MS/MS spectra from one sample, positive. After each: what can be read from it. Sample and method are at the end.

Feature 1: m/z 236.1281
84.045/0.09 [C4H6NO+]
114.055/0.19 [C5H8NO2+]
132.081/1.00 [C9H10N+]
133.084/0.10
142.050/0.39 [C6H8NO3+ (C7H10 lost)]
164.071/0.06 [C9H10NO2+ (C4H8O lost)]
178.087/0.44 [C10H12NO2+ (C3H6O lost)]
192.066/0.17 [C10H10NO3+ (C3H8 lost)]
218.092/0.54
236.128/0.11 [precursor]
[M+H]+ of C13H17NO3; best candidate, uncertain: 2-(3-oxobutylamino)-3-phenylpropanoic acid, CC(=O)CCNC(Cc1ccccc1)C(=O)O. Class: Carboxylic acids and derivatives. Estimated probability 0.54. tR 1.0 min.
Ranked candidates for C13H17NO3 [M+H]+: 0.54 2-(3-oxobutylamino)-3-phenylpropanoic acid, CC(=O)CCNC(Cc1ccccc1)C(=O)O | 0.46 none of these

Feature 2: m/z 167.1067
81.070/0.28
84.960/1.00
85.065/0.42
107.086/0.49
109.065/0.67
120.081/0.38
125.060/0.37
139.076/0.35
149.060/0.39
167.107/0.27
Losses from the precursor: C2H4 to 139.076, C3H6 to 125.060, C2H4O2 to 107.086. By mass alone: 139.076 C8H11O2+, 125.060 C7H9O2+, 120.081 C8H10N+, 109.065 C7H9O+, 107.086 C8H11+, 85.065 C5H9O+, 81.070 C6H9+. tR 1.1 min.

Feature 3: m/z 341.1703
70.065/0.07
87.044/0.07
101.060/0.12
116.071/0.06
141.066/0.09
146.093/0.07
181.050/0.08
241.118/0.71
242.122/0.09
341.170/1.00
Candidate ion formulas, none certain: C16H25N2O6+ (score 0.67, explains 82%). If right, neutral C16H24N2O6, [M+H]+. If C16H25N2O6+: peaks explained: 241.118 C11H17N2O4+, 181.050 C9H9O4+, 141.066 C6H9N2O2+, 116.071 C5H10NO2+, 101.060 C5H9O2+, 87.044 C4H7O2+, 70.065 C4H8N+. tR 1.1 min.

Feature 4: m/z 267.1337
55.055/0.19 [C4H7+]
74.060/0.37 [C3H8NO+]
101.060/0.37 [C5H9O2+]
113.964/0.27
118.086/0.34 [C5H12NO2+]
120.081/0.16 [C8H10N+]
151.076/0.27 [C9H11O2+]
166.086/0.23 [C9H12NO2+]
167.082/0.74 [C8H11N2O2+]
267.134/1.00 [precursor]
Tentatively H-Thr-Phe-OH, CC(O)C(N)C(=O)NC(Cc1ccccc1)C(=O)O or a related isomer (C13H18N2O4, [M+H]+). Estimated probability 0.60. tR 1.1 min.
Ranked candidates for C13H18N2O4 [M+H]+: 0.60 H-Thr-Phe-OH, CC(O)C(N)C(=O)NC(Cc1ccccc1)C(=O)O | 0.40 none of these

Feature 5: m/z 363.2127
72.081/0.15 [C4H10N+]
86.097/0.29 [C5H12N+]
150.092/0.25 [C9H12NO+]
164.107/0.23 [C10H14NO+]
186.113/0.21 [C9H16NO3+]
188.071/0.49 [C11H10NO2+]
200.129/0.20 [C10H18NO3+]
205.097/0.20
309.181/1.00 [C16H25N2O4+ (3 H2O lost)]
310.184/0.16
Likely formula C16H30N2O7 ([M+H]+, ion C16H31N2O7+). Estimated probability 0.81. tR 1.1 min.

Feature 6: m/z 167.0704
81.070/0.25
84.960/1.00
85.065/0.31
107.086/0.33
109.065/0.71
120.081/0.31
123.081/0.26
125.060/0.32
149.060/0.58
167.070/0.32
Losses from the precursor: H2O to 149.060, C2H2O to 125.060, CO2 to 123.081, C3H2O3 to 81.070. By mass alone: 125.060 C7H9O2+, 123.081 C8H11O+, 109.065 C7H9O+, 107.086 C8H11+, 85.065 C5H9O+, 81.070 C6H9+. tR 1.1 min.

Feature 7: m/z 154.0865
72.937/0.36
94.065/0.30 [C6H8N+ (C2H4O2 lost)]
95.049/0.24 [C6H7O+ (C2H5NO lost)]
95.086/0.16 [C7H11+ (CHNO2 lost)]
97.065/0.18 [C6H9O+ (C2H3NO lost)]
109.065/0.25 [C7H9O+ (CH3NO lost)]
112.076/0.55 [C6H10NO+ (C2H2O lost)]
113.964/1.00
131.975/0.17
154.086/0.32 [precursor]
Best ion formula, uncertain: C8H12NO2+. Estimated probability 0.85. tR 1.1 min.

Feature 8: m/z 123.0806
67.055/0.31 [C5H7+ (C3H4O lost)]
79.018/0.13 [C5H3O+ (C3H8 lost)]
79.054/0.36 [C6H7+ (C2H4O lost)]
81.070/0.38 [C6H9+ (C2H2O lost)]
95.049/0.17 [C6H7O+ (C2H4 lost)]
95.086/0.61 [C7H11+ (CO lost)]
96.044/0.24
96.081/0.21
97.065/0.15 [C6H9O+ (C2H2 lost)]
123.081/1.00 [precursor]
Likely formula C8H10O ([M+H]+, ion C8H11O+). Estimated probability 0.81. tR 1.1 min.

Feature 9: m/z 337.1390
72.081/0.44 [C4H10N+]
101.060/0.42 [C5H9O2+]
111.044/0.43 [C6H7O2+]
129.103/0.80 [C6H13N2O+]
136.076/0.41 [C8H10NO+]
146.060/0.41 [C9H8NO+]
188.071/1.00 [C11H10NO2+]
221.128/0.86 [C12H17N2O2+]
229.097/0.84 [C13H13N2O2+]
302.102/0.55 [C16H16NO5+ (H2O + NH3 lost)]
Likely formula C16H20N2O6 ([M+H]+, ion C16H21N2O6+). This scan alone may not settle the call. Estimated probability 0.89. tR 1.2 min.
Ranked candidates for C16H20N2O6 [M+H]+: 0.07 NC(Cc1cn(C2OCC(O)C(O)C2O)c2ccccc12)C(=O)O | 0.06 NC(Cc1c(C2OCC(O)C(O)C2O)[nH]c2ccccc12)C(=O)O | 0.04 NC(Cc1cn(C2OC(CO)C(O)C2O)c2ccccc12)C(=O)O (in silico) | 0.04 O=C(O)C1Cc2c([nH]c3ccccc23)C(C(O)C(O)C(O)CO)N1 | 0.79 none of these

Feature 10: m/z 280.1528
55.055/0.18 [C4H7+]
101.060/0.32 [C5H9O2+]
118.086/0.11 [C5H12NO2+]
120.081/0.34 [C8H10N+]
164.071/0.28 [C9H10NO2+]
164.093/0.35
166.086/0.33 [C9H12NO2+]
176.071/0.11 [C10H10NO2+]
180.102/0.34 [C10H14NO2+]
280.154/1.00 [precursor]
Best ion formula, uncertain: C15H22NO4+. Estimated probability 0.70. tR 1.2 min.

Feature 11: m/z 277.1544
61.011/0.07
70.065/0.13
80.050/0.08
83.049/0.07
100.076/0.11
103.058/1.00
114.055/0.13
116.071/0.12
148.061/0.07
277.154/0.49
Best ion formula, uncertain: C15H21N2O3+. This scan alone may not settle the call. tR 1.2 min.

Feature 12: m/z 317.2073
84.081/1.00 [C5H10N+]
86.096/0.14 [C5H12N+]
87.044/0.15 [C4H7O2+]
128.071/0.15 [C6H10NO2+]
130.087/0.30 [C6H12NO2+]
142.087/0.23 [C7H12NO2+]
147.113/0.26 [C6H15N2O2+]
155.118/0.08 [C8H15N2O+]
186.076/0.29 [C8H12NO4+]
317.207/0.22 [precursor]
Likely formula C15H28N2O5 ([M+H]+, ion C15H29N2O5+). Estimated probability 0.78. tR 1.2 min.
Ranked candidates for C15H28N2O5 [M+H]+: 0.13 9-[[(5S)-5-amino-5-carboxypentyl]amino]-9-oxononanoic acid, NC(CCCCNC(=O)CCCCCCCC(=O)O)C(=O)O | 0.04 9-[[(1S)-5-amino-1-carboxypentyl]amino]-9-oxononanoic acid, NCCCCC(NC(=O)CCCCCCCC(=O)O)C(=O)O (in silico) | 0.83 none of these

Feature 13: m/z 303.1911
70.065/0.60 [C4H8N+]
114.055/0.14 [C5H8NO2+]
116.071/1.00 [C5H10NO2+]
117.074/0.06
158.045/0.08 [C6H8NO4+]
160.042/0.07
204.051/0.09
240.087/0.12
275.115/0.11
303.191/0.15 [precursor]
Best ion formula, uncertain: C14H27N2O5+. This scan alone may not settle the call. Estimated probability 0.78. tR 1.2 min.
Ranked candidates for C14H26N2O5 [M+H]+: 0.14 9-[[(1S)-4-amino-1-carboxybutyl]amino]-9-oxononanoic acid, NCCCC(NC(=O)CCCCCCCC(=O)O)C(=O)O | 0.86 none of these

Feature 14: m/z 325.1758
55.055/0.08 [C4H7+]
70.065/0.08 [C4H8N+]
101.060/0.14 [C5H9O2+]
110.071/0.15
124.087/0.09
125.071/0.22 [C6H9N2O+]
138.103/0.07
156.077/0.31
225.123/0.42 [C11H17N2O3+]
325.176/1.00 [precursor]
Likely formula C16H24N2O5 ([M+H]+, ion C16H25N2O5+). This scan alone may not settle the call. Estimated probability 0.78. tR 1.2 min.

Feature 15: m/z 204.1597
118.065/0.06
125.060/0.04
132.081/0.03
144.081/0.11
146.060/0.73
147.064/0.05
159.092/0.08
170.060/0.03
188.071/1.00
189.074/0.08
Not annotated. tR 1.2 min.

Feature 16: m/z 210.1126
87.044/0.20 [C4H7O2+]
105.034/0.52 [C7H5O+]
110.060/0.17 [C6H8NO+]
149.060/1.00 [C9H9O2+ (C2H7NO lost)]
164.107/0.16 [C10H14NO+ (CH2O2 lost)]
170.914/0.15
192.102/0.21 [C11H14NO2+ (H2O lost)]
193.930/0.40
197.056/0.22
210.113/0.46 [precursor]
Best ion formula, uncertain: C11H16NO3+. Estimated probability 0.88. tR 1.2 min.
Ranked candidates for C11H15NO3 [M+H]+: 0.26 N,N-bis(2-hydroxyethyl)benzamide, O=C(c1ccccc1)N(CCO)CCO | 0.74 none of these

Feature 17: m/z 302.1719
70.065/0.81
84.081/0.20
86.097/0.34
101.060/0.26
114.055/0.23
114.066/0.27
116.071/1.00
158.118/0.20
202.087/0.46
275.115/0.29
By mass alone: 158.118 C8H16NO2+, 116.071 C5H10NO2+, 114.066 C4H8N3O+, 114.055 C5H8NO2+, 101.060 C5H9O2+, 86.097 C5H12N+, 84.081 C5H10N+, 70.065 C4H8N+. tR 1.2 min.

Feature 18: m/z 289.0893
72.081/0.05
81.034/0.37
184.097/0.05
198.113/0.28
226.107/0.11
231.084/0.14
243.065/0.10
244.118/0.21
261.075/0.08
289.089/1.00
Best ion formula, uncertain: C10H18NaO8+. This scan alone may not settle the call. tR 1.2 min.

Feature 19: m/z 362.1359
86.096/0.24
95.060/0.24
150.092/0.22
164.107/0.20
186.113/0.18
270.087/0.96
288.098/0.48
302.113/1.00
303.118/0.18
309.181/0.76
By mass alone: 164.107 C10H14NO+, 150.092 C9H12NO+, 95.060 C5H7N2+, 86.096 C5H12N+. tR 1.2 min.

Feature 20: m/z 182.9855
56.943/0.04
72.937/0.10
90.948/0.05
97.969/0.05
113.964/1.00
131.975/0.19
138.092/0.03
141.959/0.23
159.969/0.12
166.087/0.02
Likely inorganic or metal-containing ion. Estimated probability 0.80. tR 1.2 min.

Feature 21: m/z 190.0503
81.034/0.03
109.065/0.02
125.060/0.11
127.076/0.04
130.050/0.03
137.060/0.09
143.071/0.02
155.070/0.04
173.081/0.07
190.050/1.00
Best ion formula, uncertain: C10H8NO3+. This spectrum alone may not be enough to confirm it. tR 1.2 min.

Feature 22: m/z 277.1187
81.034/0.24 [C5H5O+]
84.045/0.38 [C4H6NO+]
101.060/0.25 [C5H9O2+]
103.058/0.84
120.081/0.84 [C8H10N+]
130.065/1.00 [C9H8N+]
166.086/0.58 [C9H12NO2+]
231.113/0.31 [C13H15N2O2+ (CH2O2 lost)]
260.092/0.33 [C14H14NO4+ (NH3 lost)]
277.118/0.96 [precursor]
Best ion formula, uncertain: C14H17N2O4+. Estimated probability 0.83. tR 1.2 min.
Ranked candidates for C14H18N2O5 [M+H-H2O]+: 0.26 Glutamylphenylalanine, NC(CCC(=O)NC(Cc1ccccc1)C(=O)O)C(=O)O | 0.74 none of these

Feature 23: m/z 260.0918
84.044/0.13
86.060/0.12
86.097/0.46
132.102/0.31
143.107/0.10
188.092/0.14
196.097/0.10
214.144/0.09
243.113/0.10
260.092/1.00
Best ion formula, uncertain: C14H14NO4+. tR 1.2 min.

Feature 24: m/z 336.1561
188.071/0.16 [C11H10NO2+]
210.113/0.18 [C11H16NO3+]
229.097/0.15 [C13H13N2O2+]
246.123/0.14 [C13H16N3O2+ (C3H6O3 lost)]
258.124/0.38 [C14H16N3O2+ (C2H6O3 lost)]
276.134/1.00 [C14H18N3O3+ (C2H4O2 lost)]
277.138/0.18
300.134/0.22 [C16H18N3O3+ (2 H2O lost)]
318.145/0.23 [C16H20N3O4+ (H2O lost)]
336.158/0.19 [precursor]
Likely formula C16H21N3O5 ([M+H]+, ion C16H22N3O5+). This scan alone may not settle the call. Estimated probability 0.84. tR 1.3 min.

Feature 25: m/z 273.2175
84.081/0.55 [C5H10N+]
86.097/1.00 [C5H12N+]
98.096/0.18 [C6H12N+]
100.076/0.23 [C5H10NO+]
112.076/0.12 [C6H10NO+]
142.087/0.44 [C7H12NO2+]
212.128/0.17
221.081/0.15
239.091/0.14
273.217/0.26 [precursor]
Best ion formula, uncertain: C14H29N2O3+. Estimated probability 0.59. tR 1.3 min.

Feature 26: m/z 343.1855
70.065/0.13 [C4H8N+]
81.034/0.07 [C5H5O+]
86.096/0.09 [C5H12N+]
87.044/0.05 [C4H7O2+]
89.060/0.10 [C4H9O2+]
116.071/0.06 [C5H10NO2+]
133.086/0.07 [C6H13O3+]
181.050/0.21 [C9H9O4+]
200.140/0.09
343.186/1.00 [precursor]
Best ion formula, uncertain: C16H27N2O6+. This scan alone may not settle the call. Estimated probability 0.74. tR 1.3 min.

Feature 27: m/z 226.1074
55.055/0.21 [C4H7+]
87.044/0.11 [C4H7O2+]
101.060/0.29 [C5H9O2+]
123.081/0.08 [C8H11O+]
126.055/0.73 [C6H8NO2+]
140.082/0.11
208.097/0.13 [C11H14NO3+ (H2O lost)]
208.108/0.79
210.040/0.18
226.107/1.00 [precursor]
Likely formula C11H15NO4 ([M+H]+, ion C11H16NO4+). Estimated probability 0.85. tR 1.3 min.

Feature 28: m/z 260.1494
86.097/0.60 [C5H12N+]
95.049/0.61 [C6H7O+]
122.097/0.55 [C8H12N+]
142.086/0.76 [C7H12NO2+]
143.107/0.53 [C8H15O2+]
188.092/0.67 [C8H14NO4+ (C4H8O lost)]
209.118/0.57
214.053/0.74
214.144/0.59 [C11H20NO3+ (CH2O2 lost)]
243.113/1.00
Best ion formula, uncertain: C12H22NO5+. Estimated probability 0.59. tR 1.3 min.

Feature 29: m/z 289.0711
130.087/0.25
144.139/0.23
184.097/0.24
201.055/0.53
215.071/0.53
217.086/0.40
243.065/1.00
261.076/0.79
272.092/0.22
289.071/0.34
Losses from the precursor: CO to 261.076, CH2O2 to 243.065, C2H2O3 to 215.071. By mass alone: 130.087 C6H12NO2+. tR 1.3 min.

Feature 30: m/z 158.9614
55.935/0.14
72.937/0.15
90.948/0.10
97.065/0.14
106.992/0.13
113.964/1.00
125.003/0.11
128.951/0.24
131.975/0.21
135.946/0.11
Likely inorganic or metal-containing ion. Estimated probability 0.80. tR 1.3 min.

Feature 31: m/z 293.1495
70.065/0.24 [C4H8N+]
84.045/0.21 [C4H6NO+]
96.044/0.24 [C5H6NO+]
114.055/0.37 [C5H8NO2+]
116.071/0.22 [C5H10NO2+]
136.076/0.46 [C8H10NO+]
165.055/0.21 [C9H9O3+]
182.082/0.35 [C9H12NO3+]
247.108/0.27 [C13H15N2O3+ (C2H6O lost)]
293.149/1.00 [precursor]
Best ion formula, uncertain: C15H21N2O4+. This scan alone may not settle the call. Estimated probability 0.82. tR 1.3 min.

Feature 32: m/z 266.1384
55.055/0.29 [C4H7+]
96.044/0.31 [C5H6NO+]
101.060/0.38 [C5H9O2+]
113.964/0.91
131.975/0.15
166.086/0.53 [C9H12NO2+]
166.123/0.11 [C10H16NO+]
176.107/0.11 [C11H14NO+ (C3H6O3 lost)]
250.119/0.13
266.138/1.00 [precursor]
Best ion formula, uncertain: C14H20NO4+. Estimated probability 0.77. tR 1.3 min.

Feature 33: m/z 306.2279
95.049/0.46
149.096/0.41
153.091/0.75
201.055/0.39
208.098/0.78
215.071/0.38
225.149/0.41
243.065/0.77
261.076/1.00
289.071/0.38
By mass alone: 95.049 C6H7O+. tR 1.4 min.

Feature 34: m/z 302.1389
72.081/0.10 [C4H10N+]
86.097/0.37 [C5H12N+]
100.076/0.12 [C5H10NO+]
101.060/0.14 [C5H9O2+]
116.071/0.14 [C5H10NO2+]
140.069/0.47
202.087/0.32 [C12H12NO2+]
239.103/0.13
270.144/0.10
302.138/1.00 [precursor]
Best ion formula, uncertain: C17H20NO4+. This scan alone may not settle the call. Estimated probability 0.84. tR 1.4 min.

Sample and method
Species: Homo sapiens
Instrument: Q Exactive
Study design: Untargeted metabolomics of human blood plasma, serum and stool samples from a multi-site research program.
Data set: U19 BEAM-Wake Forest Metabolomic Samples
